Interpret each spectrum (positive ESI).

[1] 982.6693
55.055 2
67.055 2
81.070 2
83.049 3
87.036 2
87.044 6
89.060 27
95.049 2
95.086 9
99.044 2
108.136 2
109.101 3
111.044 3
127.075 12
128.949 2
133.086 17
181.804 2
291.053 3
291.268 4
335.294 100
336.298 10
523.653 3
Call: Fragments with one fitting formula: 133.086 C6H13O3+, 127.075 C7H11O2+, 95.086 C7H11+, 89.060 C4H9O2+, 87.044 C4H7O2+. Commonly read as 133.086 (polyethylene glycol unit), 89.060 (polyethylene glycol unit), though other structures fit. RT 5.7 min.

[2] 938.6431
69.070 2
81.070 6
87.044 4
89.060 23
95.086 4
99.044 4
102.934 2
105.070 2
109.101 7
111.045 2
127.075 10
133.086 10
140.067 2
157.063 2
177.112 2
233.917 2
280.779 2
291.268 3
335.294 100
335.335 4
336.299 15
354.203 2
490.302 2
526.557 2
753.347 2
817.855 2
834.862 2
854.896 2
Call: Fragments with one fitting formula: 133.086 C6H13O3+, 127.075 C7H11O2+, 109.101 C8H13+, 89.060 C4H9O2+, 81.070 C6H9+. Commonly read as 89.060 (polyethylene glycol unit), though other structures fit. RT 5.7 min.

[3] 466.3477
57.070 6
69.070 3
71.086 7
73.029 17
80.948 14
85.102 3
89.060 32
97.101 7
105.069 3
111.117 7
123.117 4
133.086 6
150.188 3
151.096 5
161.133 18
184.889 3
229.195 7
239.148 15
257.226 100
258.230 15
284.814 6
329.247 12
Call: Fragments with one fitting formula: 161.133 C12H17+, 151.096 C6H15O4+, 133.086 C6H13O3+, 111.117 C8H15+, 97.101 C7H13+, 89.060 C4H9O2+, 73.029 C3H5O2+, 71.086 C5H11+, 57.070 C4H9+. Commonly read as 89.060 (polyethylene glycol unit), though other structures fit. RT 5.8 min.

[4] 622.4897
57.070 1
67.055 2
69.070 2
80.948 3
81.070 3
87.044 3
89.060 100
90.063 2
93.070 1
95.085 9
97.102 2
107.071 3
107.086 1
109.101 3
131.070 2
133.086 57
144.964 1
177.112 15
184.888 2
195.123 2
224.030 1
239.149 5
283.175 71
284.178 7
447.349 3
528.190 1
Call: Candidate ion formulas, none certain: C33H68NO9+ (85% of fragment height). Fragments with one fitting formula: 133.086 C6H13O3+, 95.085 C7H11+, 89.060 C4H9O2+. Commonly read as 133.086 (polyethylene glycol unit), 89.060 (polyethylene glycol unit), though other structures fit. RT 5.8 min.

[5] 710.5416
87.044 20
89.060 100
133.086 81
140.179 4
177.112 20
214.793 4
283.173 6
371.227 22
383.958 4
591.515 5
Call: Fragments with one fitting formula: 133.086 C6H13O3+, 89.060 C4H9O2+, 87.044 C4H7O2+. Commonly read as 133.086 (polyethylene glycol unit), 89.060 (polyethylene glycol unit), though other structures fit. RT 5.8 min.

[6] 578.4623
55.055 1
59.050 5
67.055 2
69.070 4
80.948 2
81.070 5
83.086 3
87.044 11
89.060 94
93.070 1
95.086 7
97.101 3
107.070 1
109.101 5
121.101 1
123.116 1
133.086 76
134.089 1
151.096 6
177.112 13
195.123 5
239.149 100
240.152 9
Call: Candidate ion formulas, none certain: C31H64NO8+ (92% of fragment height). The first would be C31H60O8 as [M+NH4]+. Assuming C31H64NO8+: assigned ions: 239.149 C10H23O6+, 195.123 C8H19O5+, 151.096 C6H15O4+, 109.101 C8H13+, 95.086 C7H11+, 87.044 C4H7O2+, 81.070 C6H9+, 69.070 C5H9+, 59.050 C3H7O+. RT 5.8 min.

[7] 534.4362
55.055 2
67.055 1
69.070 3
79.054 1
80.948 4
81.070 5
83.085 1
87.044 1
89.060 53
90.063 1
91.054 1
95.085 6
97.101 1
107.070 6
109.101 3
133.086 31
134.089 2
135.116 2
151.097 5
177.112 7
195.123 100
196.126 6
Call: Best ion formula, uncertain: C29H60NO7+. Confidence 0.79. RT 5.9 min.
Assigned peaks: 81.070 = C6H9+; 95.085 = C7H11+; 107.070 = C4H11O3+; 151.097 = C6H15O4+; 195.123 = C8H19O5+

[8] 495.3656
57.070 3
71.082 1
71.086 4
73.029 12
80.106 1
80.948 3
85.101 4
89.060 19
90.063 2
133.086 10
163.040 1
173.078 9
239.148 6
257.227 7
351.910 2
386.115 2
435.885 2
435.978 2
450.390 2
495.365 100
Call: Candidate ion formulas, none certain: C27H52NaO6+ (58% of fragment height). Fragments with one fitting formula: 133.086 C6H13O3+, 89.060 C4H9O2+, 85.101 C6H13+, 73.029 C3H5O2+, 71.086 C5H11+, 57.070 C4H9+. Commonly read as 133.086 (polyethylene glycol unit), 89.060 (polyethylene glycol unit), though other structures fit. RT 5.9 min.

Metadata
Sample origin: Leptospira
MS platform: Q Exactive
Study design: Leptospira was grown in two media (EMJH and a second medium, MM) and sampled after different cultivation times to determine how long cultivation is needed to detect enough molecules by mass spectrometry. Runs include a solvent blank, a standard mix and resuspension samples.
Preparation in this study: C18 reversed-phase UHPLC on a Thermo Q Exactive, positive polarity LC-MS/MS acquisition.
Method: C18 RP-UHPLC Q Exactive positive mode
Medium: EMJH medium
Repository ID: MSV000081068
